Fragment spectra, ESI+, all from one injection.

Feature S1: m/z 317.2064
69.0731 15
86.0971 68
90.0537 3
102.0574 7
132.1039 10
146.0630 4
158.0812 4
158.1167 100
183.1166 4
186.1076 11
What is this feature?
Small ions: 86.0971 C5H12N+. Ranked ion formulas (unconfirmed): C15H29N2O5+, score 0.24. Observed at 14.2 min.

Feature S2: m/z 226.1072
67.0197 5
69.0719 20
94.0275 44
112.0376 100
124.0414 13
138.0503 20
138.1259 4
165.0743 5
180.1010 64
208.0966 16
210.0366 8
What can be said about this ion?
Best ion formula, uncertain: C11H16NO4+. The call may need more than this one scan. Some main peaks are unassigned, so the spectrum may be mixed. Observed at 14.2 min.

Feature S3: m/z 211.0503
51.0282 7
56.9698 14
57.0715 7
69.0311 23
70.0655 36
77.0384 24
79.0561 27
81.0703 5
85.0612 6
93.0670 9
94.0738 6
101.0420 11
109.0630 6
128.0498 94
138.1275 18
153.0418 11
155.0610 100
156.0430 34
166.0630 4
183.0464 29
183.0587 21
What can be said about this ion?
Ion formula C12H7N2O2+; adduct and structure open. Another ion of the same compound would help confirm this. Observed at 13.9 min.

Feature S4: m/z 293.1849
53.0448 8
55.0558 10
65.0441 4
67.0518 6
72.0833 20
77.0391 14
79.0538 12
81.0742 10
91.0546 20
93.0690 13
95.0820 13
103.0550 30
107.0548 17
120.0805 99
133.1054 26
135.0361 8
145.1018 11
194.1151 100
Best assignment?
Likely formula C16H24N2O3 ([M+H]+, ion C16H25N2O3+). Likely class: Carboxylic acids and derivatives. A better scan would help confirm this. Observed at 14.4 min.
Peak assignments: 145.1018 = C11H13+; 120.0805 = C8H10N+; 103.0550 = C8H7+; 93.0690 = C7H9+; 91.0546 = C7H7+; 79.0538 = C6H7+; 77.0391 = C6H5+
Candidates for C16H24N2O3 [M+H]+, with the chance of each: CCOC(=O)C(Cc1ccccc1)NC(=O)C(N)C(C)C: 0.29; none of these: 0.71

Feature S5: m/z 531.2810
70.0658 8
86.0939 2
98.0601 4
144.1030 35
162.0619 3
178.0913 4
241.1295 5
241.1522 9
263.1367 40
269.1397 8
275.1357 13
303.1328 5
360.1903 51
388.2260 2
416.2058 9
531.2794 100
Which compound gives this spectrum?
Small ions: 144.1030 C7H14NO2+, 70.0658 C4H8N+. Observed at 13.9 min.

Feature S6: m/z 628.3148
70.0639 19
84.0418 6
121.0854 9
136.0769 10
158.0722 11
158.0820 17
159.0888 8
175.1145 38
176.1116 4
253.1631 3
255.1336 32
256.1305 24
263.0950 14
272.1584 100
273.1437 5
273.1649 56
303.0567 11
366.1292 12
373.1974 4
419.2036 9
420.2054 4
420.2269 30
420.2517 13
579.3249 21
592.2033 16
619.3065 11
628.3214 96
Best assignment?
Small ions: 158.0820 C7H12NO3+, 136.0769 C8H10NO+, 121.0854 C5H13O3+. Observed at 13.8 min.

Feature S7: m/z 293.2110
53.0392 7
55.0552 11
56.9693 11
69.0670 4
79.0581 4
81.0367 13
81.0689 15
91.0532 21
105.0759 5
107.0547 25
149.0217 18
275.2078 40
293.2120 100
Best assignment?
Best ion formula, uncertain: C18H29O3+. Observed at 14.2 min.

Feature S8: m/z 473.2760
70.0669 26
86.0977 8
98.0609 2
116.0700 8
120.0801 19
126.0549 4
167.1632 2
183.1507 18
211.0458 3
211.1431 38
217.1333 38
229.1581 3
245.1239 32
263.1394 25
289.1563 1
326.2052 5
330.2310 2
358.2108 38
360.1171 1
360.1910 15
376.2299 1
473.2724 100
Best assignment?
Small ions: 116.0700 C5H10NO2+, 98.0609 C5H8NO+, 86.0977 C5H12N+. Observed at 14.1 min.

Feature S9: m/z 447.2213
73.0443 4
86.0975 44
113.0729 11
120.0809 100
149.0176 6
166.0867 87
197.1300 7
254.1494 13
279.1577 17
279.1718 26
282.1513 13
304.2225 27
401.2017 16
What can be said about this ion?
Small ions: 120.0809 C8H10N+, 86.0975 C5H12N+. Observed at 14.2 min.

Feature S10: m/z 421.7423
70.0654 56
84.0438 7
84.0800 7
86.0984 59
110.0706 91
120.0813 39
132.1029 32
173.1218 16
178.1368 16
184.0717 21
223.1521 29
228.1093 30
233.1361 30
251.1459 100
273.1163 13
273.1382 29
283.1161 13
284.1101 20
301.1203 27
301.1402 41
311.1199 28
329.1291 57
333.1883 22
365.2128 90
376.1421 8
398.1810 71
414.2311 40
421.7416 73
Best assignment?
Small ions: 132.1029 C6H14NO2+, 120.0813 C8H10N+, 84.0800 C5H10N+, 70.0654 C4H8N+. Observed at 14.2 min.

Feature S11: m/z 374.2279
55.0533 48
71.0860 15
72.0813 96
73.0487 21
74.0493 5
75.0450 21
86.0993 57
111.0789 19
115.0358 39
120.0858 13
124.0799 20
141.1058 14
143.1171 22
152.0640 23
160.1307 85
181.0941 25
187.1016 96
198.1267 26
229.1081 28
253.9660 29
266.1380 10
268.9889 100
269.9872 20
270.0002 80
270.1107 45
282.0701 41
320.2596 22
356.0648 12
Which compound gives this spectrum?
Small ions: 75.0450 C3H7O2+, 72.0813 C4H10N+, 71.0860 C5H11+, 55.0533 C4H7+. Observed at 14.3 min.

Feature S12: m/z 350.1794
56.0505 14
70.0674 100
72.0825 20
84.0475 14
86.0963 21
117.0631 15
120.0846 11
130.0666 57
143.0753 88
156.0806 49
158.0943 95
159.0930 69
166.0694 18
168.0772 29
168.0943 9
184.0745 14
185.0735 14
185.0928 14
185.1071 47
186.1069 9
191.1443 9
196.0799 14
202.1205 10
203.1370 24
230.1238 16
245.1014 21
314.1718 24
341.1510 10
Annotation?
Small ions: 156.0806 C11H10N+, 86.0963 C5H12N+, 56.0505 C3H6N+. Observed at 14.4 min.

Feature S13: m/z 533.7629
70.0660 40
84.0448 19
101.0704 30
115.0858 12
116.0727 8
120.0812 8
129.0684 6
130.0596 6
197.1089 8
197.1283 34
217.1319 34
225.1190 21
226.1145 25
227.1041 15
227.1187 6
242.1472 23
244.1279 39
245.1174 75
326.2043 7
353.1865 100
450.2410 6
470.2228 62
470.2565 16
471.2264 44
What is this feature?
Small ions: 120.0812 C8H10N+, 115.0858 C5H11N2O+, 101.0704 C4H9N2O+, 84.0448 C4H6NO+, 70.0660 C4H8N+. Observed at 14.1 min.

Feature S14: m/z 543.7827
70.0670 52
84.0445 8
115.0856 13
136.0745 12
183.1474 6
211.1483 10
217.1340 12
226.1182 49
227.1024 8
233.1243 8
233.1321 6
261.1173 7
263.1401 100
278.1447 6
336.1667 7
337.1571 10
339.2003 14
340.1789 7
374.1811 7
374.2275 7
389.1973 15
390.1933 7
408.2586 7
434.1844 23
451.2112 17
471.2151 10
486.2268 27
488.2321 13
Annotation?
Small ions: 115.0856 C5H11N2O+, 84.0445 C4H6NO+. Observed at 14.0 min.

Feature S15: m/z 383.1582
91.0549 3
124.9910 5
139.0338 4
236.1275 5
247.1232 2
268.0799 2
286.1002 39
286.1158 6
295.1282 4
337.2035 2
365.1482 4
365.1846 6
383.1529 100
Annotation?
Precursor loses H2O to 365.1482. Small ions: 91.0549 C7H7+. Observed at 13.8 min.

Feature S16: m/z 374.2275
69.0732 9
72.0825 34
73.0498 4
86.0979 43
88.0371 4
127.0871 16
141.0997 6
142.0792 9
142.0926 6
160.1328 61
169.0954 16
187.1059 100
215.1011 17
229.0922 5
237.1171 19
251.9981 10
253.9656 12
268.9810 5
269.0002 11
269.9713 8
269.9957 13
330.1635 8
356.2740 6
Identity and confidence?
Best ion formula, uncertain: C17H32N3O6+. The call may need more than this one scan. Observed at 14.2 min.

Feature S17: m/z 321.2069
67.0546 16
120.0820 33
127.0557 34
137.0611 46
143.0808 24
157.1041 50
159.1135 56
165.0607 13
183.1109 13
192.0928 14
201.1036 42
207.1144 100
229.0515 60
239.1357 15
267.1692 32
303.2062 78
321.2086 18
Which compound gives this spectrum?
Small ions: 137.0611 C8H9O2+, 120.0820 C8H10N+, 67.0546 C5H7+. Observed at 14.2 min.

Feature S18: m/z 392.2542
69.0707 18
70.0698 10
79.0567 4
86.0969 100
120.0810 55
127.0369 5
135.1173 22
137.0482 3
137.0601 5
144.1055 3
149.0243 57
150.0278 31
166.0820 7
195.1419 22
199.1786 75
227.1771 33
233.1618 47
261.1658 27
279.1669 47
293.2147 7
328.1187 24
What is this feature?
Small ions: 135.1173 C10H15+, 120.0810 C8H10N+, 86.0969 C5H12N+, 69.0707 C5H9+. Observed at 14.3 min.

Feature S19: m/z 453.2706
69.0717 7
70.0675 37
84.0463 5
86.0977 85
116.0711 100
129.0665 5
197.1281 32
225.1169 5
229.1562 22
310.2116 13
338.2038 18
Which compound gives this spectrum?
Likely formula C22H36N4O6 ([M+H]+, ion C22H37N4O6+). Observed at 14.0 min.
Peak assignments: 310.2116 = C16H28N3O3+; 229.1562 = C11H21N2O3+; 197.1281 = C10H17N2O2+; 129.0665 = C5H9N2O2+; 116.0711 = C5H10NO2+; 86.0977 = C5H12N+

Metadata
Source given for the study: vinegar
MS platform: Agilent 5977B,  TripleTOF5600
Material: commercial vinegar
Study: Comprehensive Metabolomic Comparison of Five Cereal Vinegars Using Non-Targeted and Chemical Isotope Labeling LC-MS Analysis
Keywords: GC-MS, LC-MS
